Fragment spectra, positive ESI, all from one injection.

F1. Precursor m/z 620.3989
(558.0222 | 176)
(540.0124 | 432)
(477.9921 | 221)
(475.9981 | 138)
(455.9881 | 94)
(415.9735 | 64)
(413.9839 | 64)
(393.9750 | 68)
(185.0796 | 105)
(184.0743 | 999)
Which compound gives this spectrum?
Tentative composition C31H59NO9P+. Retention 7.3 min.

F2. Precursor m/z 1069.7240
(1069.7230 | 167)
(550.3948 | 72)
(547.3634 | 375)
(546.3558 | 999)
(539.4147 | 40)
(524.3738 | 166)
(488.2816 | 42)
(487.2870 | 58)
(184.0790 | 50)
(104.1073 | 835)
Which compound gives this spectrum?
Ion formula C52H108N2NaO14P2+; adduct and structure open. Some main peaks are unassigned, so the spectrum may be mixed. Retention 7.4 min.

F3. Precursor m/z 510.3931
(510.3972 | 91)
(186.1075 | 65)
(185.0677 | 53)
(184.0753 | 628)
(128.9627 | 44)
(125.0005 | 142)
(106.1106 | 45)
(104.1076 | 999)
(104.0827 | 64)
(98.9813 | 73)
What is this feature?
Likely the lipid LPC O-18:0 (C26H56NO6P, [M+H]+). Confidence 0.74. Retention 7.6 min.
Peak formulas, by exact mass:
m/z 510.3972 C26H57NO6P+ precursor
m/z 125.0005 C2H6O4P+
m/z 104.1076 C5H14NO+

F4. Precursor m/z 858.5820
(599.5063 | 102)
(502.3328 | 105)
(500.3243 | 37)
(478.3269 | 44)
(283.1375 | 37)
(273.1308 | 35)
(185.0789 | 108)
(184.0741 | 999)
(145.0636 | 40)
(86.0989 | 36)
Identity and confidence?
Likely formula C46H84NO11P ([M+H]+, ion C46H85NO11P+). Confidence 0.73. Retention 7.6 min.
Peak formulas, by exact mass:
m/z 599.5063 C39H67O4+
m/z 502.3328 C26H49NO6P+
m/z 478.3269 C24H49NO6P+
m/z 145.0636 C10H9O+
Candidates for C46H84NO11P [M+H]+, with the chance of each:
CCC=CCC(C=CC1C2CC(OO2)C1CC=CCCCC(=O)OC(COCCCCCCCCCCCCCCCCCC)COP(=O)([O-])OCC[N+](C)(C)C)OO (5%)
CCCCCCCCCCCCCCCCCC(=O)OCC(COP(=O)([O-])OCC[N+](C)(C)C)OC(=O)CCCC=CCC1C(O)CC(=O)C1C=CC(O)CCCCC (4%)
none of these (91%)

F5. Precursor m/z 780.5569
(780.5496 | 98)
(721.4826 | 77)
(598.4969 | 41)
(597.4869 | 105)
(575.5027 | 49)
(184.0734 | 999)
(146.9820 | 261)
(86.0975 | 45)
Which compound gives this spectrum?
Tentative composition C42H80NNaO8P+. Confidence 0.62. Retention 7.8 min.
Peak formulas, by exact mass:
m/z 780.5496 C42H80NNaO8P+ precursor
m/z 721.4826 C39H71NaO8P+ (C3H9N lost)
m/z 146.9820 C2H5NaO4P+
m/z 86.0975 C5H12N+

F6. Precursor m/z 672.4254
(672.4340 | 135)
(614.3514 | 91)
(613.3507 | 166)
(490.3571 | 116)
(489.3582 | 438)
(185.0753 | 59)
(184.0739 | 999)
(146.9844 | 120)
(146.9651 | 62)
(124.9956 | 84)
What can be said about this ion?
Tentative composition C33H64NNaO9P+. Confidence 0.63. Retention 7.9 min.
Peak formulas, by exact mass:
m/z 613.3507 C30H55NaO9P+ (C3H9N lost)
m/z 146.9844 C4H4O4P+

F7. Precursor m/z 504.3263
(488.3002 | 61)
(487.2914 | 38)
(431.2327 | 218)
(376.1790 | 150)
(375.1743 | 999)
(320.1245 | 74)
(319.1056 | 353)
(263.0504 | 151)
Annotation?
[M+NH4]+ of C29H43O4P; best candidate, uncertain: CC(C)(C)c1cc2c(c(C(C)(C)C)c1)OP(=O)(O)Oc1c(cc(C(C)(C)C)cc1C(C)(C)C)C2. Confidence 0.62. Retention 8.3 min.
Peak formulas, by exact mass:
m/z 431.2327 C25H36O4P+ (C4H11N lost)
m/z 375.1743 C21H28O4P+
Candidates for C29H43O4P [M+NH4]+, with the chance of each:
CC(C)(C)c1cc2c(c(C(C)(C)C)c1)OP(=O)(O)Oc1c(cc(C(C)(C)C)cc1C(C)(C)C)C2 (62%)
none of these (38%)

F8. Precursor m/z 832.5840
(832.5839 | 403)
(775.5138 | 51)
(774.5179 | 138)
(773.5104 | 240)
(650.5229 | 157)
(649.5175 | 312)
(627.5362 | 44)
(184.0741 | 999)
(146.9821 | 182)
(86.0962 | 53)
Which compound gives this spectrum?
Tentative composition C46H84NNaO8P+. Confidence 0.61. Retention 8.3 min.
Peak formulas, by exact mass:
m/z 832.5839 C46H84NNaO8P+ precursor
m/z 773.5104 C43H75NaO8P+ (C3H9N lost)
m/z 146.9821 C2H5NaO4P+
m/z 86.0962 C5H12N+

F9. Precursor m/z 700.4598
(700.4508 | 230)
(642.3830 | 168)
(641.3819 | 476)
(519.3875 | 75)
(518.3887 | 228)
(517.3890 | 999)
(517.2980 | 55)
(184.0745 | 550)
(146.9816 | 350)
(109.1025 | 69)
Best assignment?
Likely formula C35H68NO9P ([M+Na]+, ion C35H68NNaO9P+). Class: Glycerophospholipids. Confidence 0.97. Retention 8.7 min.
Peak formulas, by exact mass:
m/z 700.4508 C35H68NNaO9P+ precursor
m/z 641.3819 C32H59NaO9P+ (C3H9N lost)
m/z 146.9816 C2H5NaO4P+
m/z 109.1025 C8H13+

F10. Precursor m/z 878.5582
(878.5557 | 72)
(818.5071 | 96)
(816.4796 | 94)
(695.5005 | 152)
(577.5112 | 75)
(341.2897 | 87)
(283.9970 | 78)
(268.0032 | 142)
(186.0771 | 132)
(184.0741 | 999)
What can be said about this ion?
[M+H-H2O]+ of C48H82NO12P; a weak lead is CCC=CCC=CCC=CCC=CCCCCCCC(=O)OCC(COP(=O)([O-])OCC[N+](C)(C)C)OC(=O)CCCC=CCC1C(O)CC(O)OC1C=CC(O)CCCCC or something close to it. Confidence 0.50. Retention 8.7 min.
Peak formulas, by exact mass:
m/z 878.5557 C48H81NO11P+ precursor
m/z 816.4796 C45H71NO10P+ (C3H10O lost)
m/z 283.9970 C10H7NO7P+

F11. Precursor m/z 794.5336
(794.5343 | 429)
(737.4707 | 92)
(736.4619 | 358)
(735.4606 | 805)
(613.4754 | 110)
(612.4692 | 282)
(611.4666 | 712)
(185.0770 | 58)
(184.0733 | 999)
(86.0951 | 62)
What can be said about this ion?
Tentative composition C42H78NNaO9P+. A better scan would help confirm this. Confidence 0.79. Retention 8.8 min.
Peak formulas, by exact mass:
m/z 794.5343 C42H78NNaO9P+ precursor
m/z 737.4707 C39H71NaO9P+ (C3H7N lost)
m/z 735.4606 C39H69NaO9P+ (C3H9N lost)

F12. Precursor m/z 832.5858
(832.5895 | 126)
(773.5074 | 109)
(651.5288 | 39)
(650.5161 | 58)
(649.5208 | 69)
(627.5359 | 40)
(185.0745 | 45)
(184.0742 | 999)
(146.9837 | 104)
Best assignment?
Tentative composition C46H84NNaO8P+. Class: Glycerophospholipids. Confidence 0.61. Retention 8.9 min.
Peak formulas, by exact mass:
m/z 832.5895 C46H84NNaO8P+ precursor
m/z 773.5074 C43H75NaO8P+ (C3H9N lost)
m/z 146.9837 C4H4O4P+

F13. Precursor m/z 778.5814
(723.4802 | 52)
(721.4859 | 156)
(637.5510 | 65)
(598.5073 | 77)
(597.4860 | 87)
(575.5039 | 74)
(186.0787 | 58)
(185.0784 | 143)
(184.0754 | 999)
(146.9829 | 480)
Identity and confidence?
Likely formula C45H80NO7P ([M+H]+, ion C45H81NO7P+). Confidence 0.79. Retention 8.9 min.
Peak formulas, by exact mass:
m/z 575.5039 C37H67O4+
m/z 146.9829 C4H4O4P+

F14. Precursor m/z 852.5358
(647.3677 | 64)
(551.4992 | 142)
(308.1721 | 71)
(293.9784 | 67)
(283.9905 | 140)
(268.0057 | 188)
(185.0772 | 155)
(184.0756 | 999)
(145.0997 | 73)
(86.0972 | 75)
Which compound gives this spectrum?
Tentative composition C46H79NO11P+. A better scan would help confirm this. Confidence 0.65. Retention 9.0 min.
Peak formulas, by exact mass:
m/z 647.3677 C36H56O8P+
m/z 308.1721 C13H26NO7+
m/z 268.0057 C3H11NO11P+
m/z 86.0972 C5H12N+

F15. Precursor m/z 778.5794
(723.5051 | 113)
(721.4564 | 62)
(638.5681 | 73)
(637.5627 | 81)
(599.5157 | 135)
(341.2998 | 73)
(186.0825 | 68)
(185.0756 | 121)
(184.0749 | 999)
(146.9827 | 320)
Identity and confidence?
Tentative composition C45H81NO7P+. Confidence 0.76. Retention 9.3 min.

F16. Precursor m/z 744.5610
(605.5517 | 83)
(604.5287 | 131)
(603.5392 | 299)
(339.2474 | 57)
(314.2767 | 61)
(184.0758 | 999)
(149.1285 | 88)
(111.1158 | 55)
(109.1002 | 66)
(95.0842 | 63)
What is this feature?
Tentative composition C41H79NO8P+. Confidence 0.80. Retention 9.4 min.
Peak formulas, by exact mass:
m/z 605.5517 C39H73O4+
m/z 604.5287 C38H70NO4+
m/z 603.5392 C39H71O4+
m/z 111.1158 C8H15+
m/z 109.1002 C8H13+
m/z 95.0842 C7H11+

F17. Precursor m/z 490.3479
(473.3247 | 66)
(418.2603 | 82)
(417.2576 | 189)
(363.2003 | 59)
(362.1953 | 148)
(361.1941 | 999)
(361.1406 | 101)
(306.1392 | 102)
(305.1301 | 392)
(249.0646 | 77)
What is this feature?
Tentative composition C29H49NO3P+. Confidence 0.52. Retention 9.5 min.
Peak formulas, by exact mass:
m/z 417.2576 C25H38O3P+ (C4H11N lost)
m/z 361.1941 C21H30O3P+
m/z 305.1301 C17H22O3P+
Candidates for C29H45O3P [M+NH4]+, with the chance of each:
CC(C)(C)c1ccc(OP(C)(=O)Oc2ccc(C(C)(C)C)cc2C(C)(C)C)c(C(C)(C)C)c1 (24%)
bis(2,4-ditert-butylphenyl) methyl phosphite, COP(Oc1ccc(C(C)(C)C)cc1C(C)(C)C)Oc1ccc(C(C)(C)C)cc1C(C)(C)C (7%)
none of these (69%)

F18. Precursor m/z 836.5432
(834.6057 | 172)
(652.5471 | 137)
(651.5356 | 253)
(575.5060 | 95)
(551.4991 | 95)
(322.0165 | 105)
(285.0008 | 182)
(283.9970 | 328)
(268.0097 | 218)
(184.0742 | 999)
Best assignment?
Likely the lipid PS 40:6 (C46H78NO10P, [M+H]+). Confidence 0.73. Retention 10.1 min.
Peak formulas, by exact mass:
m/z 575.5060 C37H67O4+
m/z 283.9970 C10H7NO7P+

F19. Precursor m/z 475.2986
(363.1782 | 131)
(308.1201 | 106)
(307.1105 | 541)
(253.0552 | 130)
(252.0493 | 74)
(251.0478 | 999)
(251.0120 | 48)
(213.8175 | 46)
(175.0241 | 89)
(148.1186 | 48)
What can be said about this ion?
Likely formula C28H43O4P ([M+H]+, ion C28H44O4P+). A better scan would help confirm this. Confidence 0.83. Retention 10.2 min.
Peak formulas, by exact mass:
m/z 307.1105 C16H20O4P+
Candidates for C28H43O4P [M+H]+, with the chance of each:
bis(2,4-ditert-butylphenyl) hydrogen phosphate, CC(C)(C)c1ccc(OP(=O)(O)Oc2ccc(C(C)(C)C)cc2C(C)(C)C)c(C(C)(C)C)c1 (30%)
bis(2,6-ditert-butylphenyl) hydrogen phosphate, CC(C)(C)c1cccc(C(C)(C)C)c1OP(=O)(O)Oc1c(C(C)(C)C)cccc1C(C)(C)C (6%)
CC(C)(C)CC(C)(C)c1ccc(OP(=O)(O)Oc2ccc(C(C)(C)CC(C)(C)C)cc2)cc1 (3%)
bis(3,5-ditert-butylphenyl) hydrogen phosphate, CC(C)(C)c1cc(OP(=O)(O)Oc2cc(C(C)(C)C)cc(C(C)(C)C)c2)cc(C(C)(C)C)c1 (3%)
none of these (58%)

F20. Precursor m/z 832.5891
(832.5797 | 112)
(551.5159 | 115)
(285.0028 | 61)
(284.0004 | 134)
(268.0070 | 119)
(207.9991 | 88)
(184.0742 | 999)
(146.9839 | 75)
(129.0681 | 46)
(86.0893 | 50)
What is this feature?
Likely formula C48H82NO8P ([M+H]+, ion C48H83NO8P+). Class: Glycerophospholipids. Confidence 0.89. Retention 10.2 min.
Peak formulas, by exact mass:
m/z 832.5797 C48H83NO8P+ precursor
m/z 551.5159 C39H67O+
m/z 207.9991 C5H7NO6P+
m/z 146.9839 C4H4O4P+

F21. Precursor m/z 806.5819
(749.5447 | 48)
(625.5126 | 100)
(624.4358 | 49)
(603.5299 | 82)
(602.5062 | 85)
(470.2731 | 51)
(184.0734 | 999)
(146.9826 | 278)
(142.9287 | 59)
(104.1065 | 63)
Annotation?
Likely formula C46H80NO8P ([M+H]+, ion C46H81NO8P+). Class: Glycerophospholipids. Confidence 0.86. Retention 11.0 min.
Peak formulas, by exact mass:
m/z 749.5447 C44H78O7P+ (C2H3NO lost)
m/z 624.4358 C35H63NO6P+
m/z 104.1065 C5H14NO+

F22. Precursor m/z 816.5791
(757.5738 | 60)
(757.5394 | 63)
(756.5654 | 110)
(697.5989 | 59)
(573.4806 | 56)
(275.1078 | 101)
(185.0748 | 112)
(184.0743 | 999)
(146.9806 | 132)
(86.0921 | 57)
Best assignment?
Likely the lipid PC 36:3;O2 (C44H82NO10P, [M+H]+). Confidence 0.77. Retention 11.5 min.
Peak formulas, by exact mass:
m/z 757.5738 C43H82O8P+ (CHNO2 lost)
m/z 757.5394 C42H78O9P+ (C2H5NO lost)
m/z 697.5989 C42H81O7+
m/z 275.1078 C19H15O2+

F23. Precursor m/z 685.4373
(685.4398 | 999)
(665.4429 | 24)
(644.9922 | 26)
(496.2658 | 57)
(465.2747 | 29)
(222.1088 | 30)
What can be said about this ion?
Tentative composition C42H63NaO4P+. Another ion of the same compound would help confirm this. Retention 11.7 min.

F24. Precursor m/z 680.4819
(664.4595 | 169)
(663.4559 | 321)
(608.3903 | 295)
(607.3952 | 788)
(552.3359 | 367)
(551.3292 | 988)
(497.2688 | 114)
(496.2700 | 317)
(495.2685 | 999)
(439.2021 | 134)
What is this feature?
Tentative composition C42H67NO4P+. Confidence 0.86. Retention 11.8 min.
Peak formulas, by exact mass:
m/z 663.4559 C42H64O4P+ (NH3 lost)
m/z 608.3903 C37H55NO4P+ (C5H12 lost)
m/z 607.3952 C38H56O4P+ (C4H11N lost)
m/z 551.3292 C34H48O4P+
m/z 495.2685 C30H40O4P+
m/z 439.2021 C26H32O4P+

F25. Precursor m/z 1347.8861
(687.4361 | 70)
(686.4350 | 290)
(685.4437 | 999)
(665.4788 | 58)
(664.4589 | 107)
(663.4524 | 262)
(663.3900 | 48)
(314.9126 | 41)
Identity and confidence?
Tentative composition C84H126NaO8P2+. Another ion of the same compound would help confirm this. Some main peaks are unassigned, so the spectrum may be mixed. Retention 11.8 min.

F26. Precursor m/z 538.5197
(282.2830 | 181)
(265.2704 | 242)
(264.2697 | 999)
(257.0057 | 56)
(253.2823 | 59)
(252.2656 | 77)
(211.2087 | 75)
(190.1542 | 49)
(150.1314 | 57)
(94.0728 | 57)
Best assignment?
Likely the lipid Cer 34:1;O2 (C34H67NO3, [M+H]+). A better scan would help confirm this. Confidence 0.73. Retention 12.1 min.
Peak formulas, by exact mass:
m/z 264.2697 C18H34N+

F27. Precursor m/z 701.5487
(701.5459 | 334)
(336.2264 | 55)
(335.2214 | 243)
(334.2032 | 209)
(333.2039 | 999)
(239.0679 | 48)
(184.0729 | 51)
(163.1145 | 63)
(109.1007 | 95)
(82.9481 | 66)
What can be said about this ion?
Ranked ion formulas (unconfirmed): C42H73N2O6+ (score 0.09, explains 86%). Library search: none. Retention 13.0 min.

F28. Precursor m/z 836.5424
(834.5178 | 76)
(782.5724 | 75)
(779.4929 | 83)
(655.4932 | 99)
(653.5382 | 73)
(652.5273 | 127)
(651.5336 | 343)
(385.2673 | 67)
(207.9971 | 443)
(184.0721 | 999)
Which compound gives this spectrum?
Likely formula C46H78NO10P ([M+H]+, ion C46H79NO10P+). Class: Glycerophospholipids. Confidence 0.88. Retention 13.2 min.
Peak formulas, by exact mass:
m/z 779.4929 C43H72O10P+ (C3H7N lost)

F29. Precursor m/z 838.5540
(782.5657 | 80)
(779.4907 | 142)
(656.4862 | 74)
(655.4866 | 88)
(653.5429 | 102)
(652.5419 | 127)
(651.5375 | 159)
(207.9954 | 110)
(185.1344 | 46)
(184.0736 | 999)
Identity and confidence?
A weak lead: PS 40:6, C46H78NO10P, [M+H]+. What was isolated is the M+2 isotope of that ion. Confidence 0.66. Retention 13.2 min.

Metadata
Organism: Mus musculus
Acquired on: maXis
Study design: Blood samples from antibiotic-treated mice were profiled by mass spectrometry.
Material: blood
Method: maXis qTOF
Data set: Antibiotic Mice blood 2.11.19
